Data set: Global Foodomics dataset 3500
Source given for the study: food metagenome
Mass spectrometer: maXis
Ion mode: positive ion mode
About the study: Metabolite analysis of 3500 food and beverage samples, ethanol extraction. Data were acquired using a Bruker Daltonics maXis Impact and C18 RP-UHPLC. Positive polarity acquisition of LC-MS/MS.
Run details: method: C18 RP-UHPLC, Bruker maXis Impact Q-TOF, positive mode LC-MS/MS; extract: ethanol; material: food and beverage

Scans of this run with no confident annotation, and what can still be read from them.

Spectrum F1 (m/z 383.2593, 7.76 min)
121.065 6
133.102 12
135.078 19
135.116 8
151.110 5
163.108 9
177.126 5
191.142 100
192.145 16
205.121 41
Likely formula C25H34O3 ([M+H]+, ion C25H35O3+). Likely class: Benzene and substituted derivatives. Confidence 0.85.

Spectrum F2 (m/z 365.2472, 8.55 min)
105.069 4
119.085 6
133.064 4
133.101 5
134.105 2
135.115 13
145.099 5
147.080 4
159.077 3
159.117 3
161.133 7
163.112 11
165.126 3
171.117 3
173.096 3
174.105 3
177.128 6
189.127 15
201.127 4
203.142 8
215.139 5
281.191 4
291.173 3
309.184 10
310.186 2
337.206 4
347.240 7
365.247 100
Losses from the precursor: C4H8 to 309.184. Low-mass fragments fit 163.112 C11H15O+, 133.101 C10H13+, 119.085 C9H11+.

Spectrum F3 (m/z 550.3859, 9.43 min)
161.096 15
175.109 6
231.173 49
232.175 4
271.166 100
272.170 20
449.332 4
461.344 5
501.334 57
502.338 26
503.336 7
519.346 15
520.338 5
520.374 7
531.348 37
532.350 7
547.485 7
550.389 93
Tentative formulas, best first: C28H57NO7P+, score 0.26.

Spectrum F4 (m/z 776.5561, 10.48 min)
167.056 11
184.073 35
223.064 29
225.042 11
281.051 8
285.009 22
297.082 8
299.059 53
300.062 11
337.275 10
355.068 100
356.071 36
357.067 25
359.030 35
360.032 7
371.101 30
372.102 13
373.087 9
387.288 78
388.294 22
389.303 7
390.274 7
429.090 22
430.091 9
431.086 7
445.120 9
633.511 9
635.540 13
Low-mass fragments fit 167.056 C6H7N4O2+.

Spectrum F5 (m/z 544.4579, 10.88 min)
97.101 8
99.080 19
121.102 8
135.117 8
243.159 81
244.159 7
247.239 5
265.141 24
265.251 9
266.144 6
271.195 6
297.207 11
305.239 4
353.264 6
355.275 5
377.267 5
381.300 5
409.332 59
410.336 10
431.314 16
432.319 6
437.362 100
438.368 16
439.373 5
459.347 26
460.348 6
Best ion formula, uncertain: C31H62NO6+. Much of the strong signal is not assigned to this ion.

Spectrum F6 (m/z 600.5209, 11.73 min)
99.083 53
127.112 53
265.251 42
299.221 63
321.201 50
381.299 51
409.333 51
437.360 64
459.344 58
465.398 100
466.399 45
Best ion formula, uncertain: C35H70NO6+. This scan alone may not settle the call.

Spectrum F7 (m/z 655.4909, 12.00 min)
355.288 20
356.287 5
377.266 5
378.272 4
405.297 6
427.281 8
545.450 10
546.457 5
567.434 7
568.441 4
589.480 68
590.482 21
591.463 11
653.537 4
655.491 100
Fragment formulas: 591.463 C36H63O6+, 567.434 C35H60NaO4+, 427.281 C25H40NaO4+. Likely formula C39H68O6 ([M+Na]+, ion C39H68NaO6+). Likely class: Glycerolipids. Confidence 0.83.
